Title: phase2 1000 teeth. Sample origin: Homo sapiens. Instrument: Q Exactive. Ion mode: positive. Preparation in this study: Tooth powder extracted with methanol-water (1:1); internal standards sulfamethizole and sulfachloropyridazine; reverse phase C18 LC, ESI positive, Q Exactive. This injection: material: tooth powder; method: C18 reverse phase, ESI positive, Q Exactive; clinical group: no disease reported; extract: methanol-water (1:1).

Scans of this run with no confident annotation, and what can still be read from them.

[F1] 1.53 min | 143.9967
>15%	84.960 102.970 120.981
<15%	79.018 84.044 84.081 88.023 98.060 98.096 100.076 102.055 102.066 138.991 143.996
Probably not a sample metabolite as such: calcium adduct ion, CaC3H6NO3+. Estimated probability 0.58.

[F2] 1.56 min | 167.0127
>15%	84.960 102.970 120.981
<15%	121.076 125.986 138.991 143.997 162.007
Likely inorganic or metal-containing ion. Estimated probability 0.80.

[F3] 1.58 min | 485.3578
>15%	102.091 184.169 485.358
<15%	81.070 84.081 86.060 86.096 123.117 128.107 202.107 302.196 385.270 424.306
[M+H]+ of C26H48N2O6, probably CC1(C)CC(OC(=O)CCC(=O)OC2CC(C)(C)N(CCO)C(C)(C)C2)CC(C)(C)N1CCO. Class: Piperidines. Estimated probability 0.72.
Ranked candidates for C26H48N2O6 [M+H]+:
CC1(C)CC(OC(=O)CCC(=O)OC2CC(C)(C)N(CCO)C(C)(C)C2)CC(C)(C)N1CCO (0.72)
CCON1C(C)(C)CC(OC(=O)CCC(=O)OC2CC(C)(C)N(OCC)C(C)(C)C2)CC1(C)C (0.04)
not listed (0.24)
Annotated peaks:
485.358: C26H49N2O6+ (precursor)
302.196: C15H28NO5+ from *OC(=O)CCC(=O)OC1CC(C)(C)N(CCO)C(C)(C)C1
184.169: C11H22NO+ from *C1CC(C)(C)N(CCO)C(C)(C)C1
128.107: C7H14NO+
123.117: C9H15+
102.091: C5H12NO+
84.081: C5H10N+ tetrahydropyridinium (piperidine type)

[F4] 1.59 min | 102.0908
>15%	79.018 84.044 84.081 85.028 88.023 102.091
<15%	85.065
Composition C5H12NO+; not identified further. May be an in-source fragment.

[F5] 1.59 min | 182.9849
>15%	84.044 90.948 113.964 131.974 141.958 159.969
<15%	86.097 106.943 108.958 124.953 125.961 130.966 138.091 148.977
Probably not a sample metabolite as such: iron adduct ion, FeC5H7N2O2+. Estimated probability 0.91.

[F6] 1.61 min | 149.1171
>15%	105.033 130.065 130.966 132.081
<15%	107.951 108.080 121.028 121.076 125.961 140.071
Composition C7H17O3+; not identified further. A better scan would help confirm this.

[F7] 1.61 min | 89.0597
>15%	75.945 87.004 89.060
Tentative composition C4H9O2+. A better scan would help confirm this.

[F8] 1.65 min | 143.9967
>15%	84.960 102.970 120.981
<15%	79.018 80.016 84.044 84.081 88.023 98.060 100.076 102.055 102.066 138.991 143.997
Probably not a sample metabolite as such: calcium adduct ion, CaC3H6NO3+. Estimated probability 0.58.
